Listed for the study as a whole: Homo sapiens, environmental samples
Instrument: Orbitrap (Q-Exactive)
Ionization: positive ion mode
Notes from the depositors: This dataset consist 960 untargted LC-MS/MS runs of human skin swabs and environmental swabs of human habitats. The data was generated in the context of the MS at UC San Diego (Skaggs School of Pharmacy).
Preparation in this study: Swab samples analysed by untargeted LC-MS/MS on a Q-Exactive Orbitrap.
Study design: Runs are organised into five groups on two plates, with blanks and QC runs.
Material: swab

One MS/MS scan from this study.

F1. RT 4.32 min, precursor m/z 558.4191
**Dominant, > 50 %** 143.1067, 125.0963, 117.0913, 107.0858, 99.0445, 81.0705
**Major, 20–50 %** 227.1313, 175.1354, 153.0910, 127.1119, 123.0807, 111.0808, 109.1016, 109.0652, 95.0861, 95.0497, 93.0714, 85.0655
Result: The ion is C27H60NO10+. A better scan would help confirm this.
Peak assignments: 227.1313 C15H17NO+• | 175.1354 C12H17N+• | 153.0910 C9H13O2+ | 143.1067 C8H15O2+ | 127.1119 C8H15O+ | 117.0913 C6H13O2+ | 111.0808 C7H11O+ | 109.1016 C8H13+ | 109.0652 C7H9O+ | 107.0858 C8H11+ | 99.0445 C5H7O2+ | 95.0861 C7H11+ | 95.0497 C6H7O+ | 85.0655 C5H9O+ | 81.0705 C6H9+
